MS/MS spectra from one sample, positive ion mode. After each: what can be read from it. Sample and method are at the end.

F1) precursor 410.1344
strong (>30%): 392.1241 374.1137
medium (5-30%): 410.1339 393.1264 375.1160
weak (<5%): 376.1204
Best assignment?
Ion formula probably C21H20N3O6+. Confidence 0.60. tR 4.1 min.
Assigned peaks: 410.1339: precursor; 392.1241: C21H18N3O5+ (loss of H2O); 374.1137: C21H16N3O4+ (loss of 2 H2O)

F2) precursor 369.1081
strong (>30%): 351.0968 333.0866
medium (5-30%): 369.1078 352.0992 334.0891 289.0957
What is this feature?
C19H17N2O6+; most likely C19H16N2O6 as [M+H]+. No structure assigned. Confidence 0.84. tR 4.1 min.
Assigned peaks: 369.1078: precursor; 351.0968: C19H15N2O5+ (loss of H2O); 333.0866: C19H13N2O4+ (loss of 2 H2O); 289.0957: C18H13N2O2+ (loss of CH4O4)

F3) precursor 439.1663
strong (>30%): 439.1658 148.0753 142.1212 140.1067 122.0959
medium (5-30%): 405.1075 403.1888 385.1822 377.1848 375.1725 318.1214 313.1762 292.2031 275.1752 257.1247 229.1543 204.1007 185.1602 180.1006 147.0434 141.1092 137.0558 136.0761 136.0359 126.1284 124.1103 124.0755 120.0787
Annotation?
Mass differences fit HCl to 403.1888. Fragments with one fitting formula: 136.0761 C8H10NO+, 124.0755 C7H10NO+, 122.0959 C8H12N+. tR 4.1 min.

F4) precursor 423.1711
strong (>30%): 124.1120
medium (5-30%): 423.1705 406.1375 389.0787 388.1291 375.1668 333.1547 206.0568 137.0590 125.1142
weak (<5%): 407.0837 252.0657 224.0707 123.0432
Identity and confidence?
Ion formula probably C18H32ClN2O5S+. Confidence 0.58. tR 4.2 min.
Assigned peaks: 423.1705: precursor; 375.1668: C17H28ClN2O5+ (loss of CH4S); 206.0568: C8H13ClNO3+; 137.0590: C8H9O2+; 124.1120: C8H14N+; 123.0432: C7H7O2+
Candidates for C18H31ClN2O5S [M+H]+, with the chance of each: CCCC1=CC(C(=O)NC(C(C)Cl)C2OC(SC)C(O)C(O)C2O)N(C)C1: 41%; not listed: 59%

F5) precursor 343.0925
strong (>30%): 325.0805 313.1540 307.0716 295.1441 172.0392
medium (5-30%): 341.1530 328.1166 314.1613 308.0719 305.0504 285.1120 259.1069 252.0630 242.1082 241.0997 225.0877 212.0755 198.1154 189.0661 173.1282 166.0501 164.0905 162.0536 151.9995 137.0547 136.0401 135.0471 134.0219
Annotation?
Ion formula probably C17H15N2O6+. Confidence 0.53. tR 4.2 min.
Assigned peaks: 325.0805: C17H13N2O5+ (loss of H2O); 307.0716: C17H11N2O4+ (loss of 2 H2O); 259.1069: C14H15N2O3+ (loss of C3O3); 189.0661: C10H9N2O2+; 172.0392: C10H6NO2+; 166.0501: C8H8NO3+; 162.0536: C9H8NO2+

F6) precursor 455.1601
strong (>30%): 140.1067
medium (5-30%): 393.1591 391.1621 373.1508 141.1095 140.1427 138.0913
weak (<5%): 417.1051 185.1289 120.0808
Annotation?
Fragments with one fitting formula: 140.1427 C9H18N+, 138.0913 C8H12NO+. tR 4.2 min.

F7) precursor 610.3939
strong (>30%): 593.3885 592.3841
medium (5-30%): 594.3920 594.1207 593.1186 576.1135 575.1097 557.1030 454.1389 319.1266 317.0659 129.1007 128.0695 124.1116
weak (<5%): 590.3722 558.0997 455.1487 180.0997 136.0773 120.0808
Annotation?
Ion formula probably C33H56NO9+. Confidence 0.55. tR 4.2 min.
Assigned peaks: 592.3841: C33H54NO8+ (loss of H2O); 317.0659: C16H13O7+; 128.0695: C6H10NO2+; 124.1116: C8H14N+; 120.0808: C8H10N+

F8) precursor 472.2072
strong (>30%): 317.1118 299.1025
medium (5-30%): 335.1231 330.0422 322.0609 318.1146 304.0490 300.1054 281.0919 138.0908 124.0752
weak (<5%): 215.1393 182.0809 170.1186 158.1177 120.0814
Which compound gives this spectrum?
Ion formula probably C24H30N3O7+. Confidence 0.51. tR 4.2 min.
Assigned peaks: 335.1231: C16H19N2O6+; 317.1118: C16H17N2O5+; 299.1025: C16H15N2O4+; 281.0919: C16H13N2O3+; 215.1393: C10H19N2O3+; 182.0809: C9H12NO3+; 158.1177: C8H16NO2+; 138.0908: C8H12NO+; 124.0752: C7H10NO+; 120.0814: C8H10N+

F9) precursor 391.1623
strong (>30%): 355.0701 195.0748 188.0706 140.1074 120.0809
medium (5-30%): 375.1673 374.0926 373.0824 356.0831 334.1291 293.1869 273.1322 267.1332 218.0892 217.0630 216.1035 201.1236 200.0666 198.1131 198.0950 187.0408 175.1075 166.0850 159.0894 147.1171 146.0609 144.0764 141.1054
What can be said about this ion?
Ion formula probably C21H24N2NaO4+. Confidence 0.53. tR 4.2 min.
Assigned peaks: 273.1322: C14H20NNaO3+•; 267.1332: C13H19N2O4+; 200.0666: C10H11NNaO2+; 198.1131: C10H16NO3+; 195.0748: C9H11N2O3+; 188.0706: C11H10NO2+; 175.1075: C7H15N2O3+; 166.0850: C9H12NO2+; 159.0894: C8H12N2Na+; 147.1171: C11H15+; 140.1074: C8H14NO+; 120.0809: C8H10N+

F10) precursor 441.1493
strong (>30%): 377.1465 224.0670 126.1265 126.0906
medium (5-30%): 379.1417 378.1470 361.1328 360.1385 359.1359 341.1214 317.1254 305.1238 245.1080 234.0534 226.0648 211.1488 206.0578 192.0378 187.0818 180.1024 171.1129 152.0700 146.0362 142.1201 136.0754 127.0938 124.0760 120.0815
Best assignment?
Fragments with one fitting formula: 126.1265 C8H16N+, 124.0760 C7H10NO+. tR 4.3 min.

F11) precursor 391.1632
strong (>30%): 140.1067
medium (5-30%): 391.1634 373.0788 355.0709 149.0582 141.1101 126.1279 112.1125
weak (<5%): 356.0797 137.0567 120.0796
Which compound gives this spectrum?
Fragments with one fitting formula: 126.1279 C8H16N+, 112.1125 C7H14N+. tR 4.3 min.

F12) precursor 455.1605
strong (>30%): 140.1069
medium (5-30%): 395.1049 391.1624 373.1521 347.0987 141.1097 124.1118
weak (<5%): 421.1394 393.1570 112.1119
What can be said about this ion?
Fragments with one fitting formula: 140.1069 C8H14NO+, 124.1118 C8H14N+. tR 4.3 min.

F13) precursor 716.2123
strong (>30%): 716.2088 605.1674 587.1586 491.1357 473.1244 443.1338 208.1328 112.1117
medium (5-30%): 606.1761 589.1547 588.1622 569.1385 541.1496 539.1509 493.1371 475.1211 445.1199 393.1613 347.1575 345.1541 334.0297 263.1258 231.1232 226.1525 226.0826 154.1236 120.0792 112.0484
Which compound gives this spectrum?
Formula candidates: C41H34NO11+ 0.32. Fragments with one fitting formula: 112.1117 C7H14N+. tR 4.3 min.

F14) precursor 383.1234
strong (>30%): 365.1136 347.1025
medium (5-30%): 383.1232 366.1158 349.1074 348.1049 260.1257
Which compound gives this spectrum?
Ion formula probably C20H19N2O6+. Confidence 0.66. tR 4.4 min.
Assigned peaks: 383.1232: precursor; 365.1136: C20H17N2O5+ (loss of H2O); 347.1025: C20H15N2O4+ (loss of 2 H2O)

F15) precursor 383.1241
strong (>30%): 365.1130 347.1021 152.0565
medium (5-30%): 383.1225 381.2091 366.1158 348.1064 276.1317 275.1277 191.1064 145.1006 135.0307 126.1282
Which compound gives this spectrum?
Ion formula probably C20H19N2O6+. Confidence 0.66. tR 4.4 min.
Assigned peaks: 383.1225: precursor; 365.1130: C20H17N2O5+ (loss of H2O); 347.1021: C20H15N2O4+ (loss of 2 H2O); 191.1064: C12H15O2+; 145.1006: C11H13+

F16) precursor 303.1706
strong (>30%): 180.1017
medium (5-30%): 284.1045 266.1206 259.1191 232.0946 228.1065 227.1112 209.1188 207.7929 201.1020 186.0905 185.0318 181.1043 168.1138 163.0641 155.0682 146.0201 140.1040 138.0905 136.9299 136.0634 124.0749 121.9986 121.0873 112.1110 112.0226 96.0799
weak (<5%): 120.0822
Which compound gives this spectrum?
C17H23N2O3+; most likely C17H22N2O3 as [M+H]+. No structure assigned. A better scan would help confirm this. Confidence 0.72. tR 4.4 min.
Assigned peaks: 201.1020: C12H13N2O+; 186.0905: C12H12NO+; 180.1017: C10H14NO2+; 138.0905: C8H12NO+; 124.0749: C7H10NO+; 112.1110: C7H14N+; 96.0799: C6H10N+

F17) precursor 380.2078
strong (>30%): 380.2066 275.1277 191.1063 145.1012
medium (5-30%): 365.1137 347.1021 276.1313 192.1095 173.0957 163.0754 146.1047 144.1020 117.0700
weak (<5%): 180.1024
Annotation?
Fragments with one fitting formula: 145.1012 C11H13+, 144.1020 C7H14NO2+, 117.0700 C9H9+. tR 4.4 min.

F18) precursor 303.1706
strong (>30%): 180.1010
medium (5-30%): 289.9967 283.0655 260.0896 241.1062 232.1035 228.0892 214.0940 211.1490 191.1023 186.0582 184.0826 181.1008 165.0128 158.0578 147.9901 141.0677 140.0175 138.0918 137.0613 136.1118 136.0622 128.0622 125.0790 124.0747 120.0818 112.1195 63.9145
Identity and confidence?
Ion formula probably C17H23N2O3+. Confidence 0.53. tR 4.4 min.
Assigned peaks: 181.1008: C14H13+; 180.1010: C10H14NO2+; 138.0918: C8H12NO+; 136.1118: C9H14N+; 136.0622: C7H8N2O+•; 128.0622: C10H8+•; 124.0747: C7H10NO+

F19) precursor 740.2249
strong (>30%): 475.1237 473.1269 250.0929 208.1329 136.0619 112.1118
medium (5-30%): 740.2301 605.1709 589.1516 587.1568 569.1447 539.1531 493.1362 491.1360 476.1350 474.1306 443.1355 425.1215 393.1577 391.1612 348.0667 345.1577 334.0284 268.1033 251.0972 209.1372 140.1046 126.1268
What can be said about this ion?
C27H44ClN7O11PS+; most likely C27H43ClN7O11PS as [M+H]+. No structure assigned. Confidence 0.88. tR 4.4 min.
Assigned peaks: 740.2301: precursor; 136.0619: C5H6N5+; 126.1268: C8H16N+; 112.1118: C7H14N+
Candidates for C27H43ClN7O11PS [M+H]+, with the chance of each: CCC1CCNC(C(=O)NC(C(C)Cl)C2OC(SC)C(O)C(OP(=O)(O)OCC3OC(n4cnc5c(N)ncnc54)C(O)C3O)C2O)C1: 49%; not listed: 51%

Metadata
Listed for the study as a whole: Homo sapiens, Rattus norvegicus
MS platform: maXis
Preparation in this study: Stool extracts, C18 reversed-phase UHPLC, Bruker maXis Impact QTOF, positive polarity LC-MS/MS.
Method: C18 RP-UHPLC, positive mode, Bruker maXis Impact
Material: stool
Project: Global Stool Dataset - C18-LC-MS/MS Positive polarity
Keywords: Stool
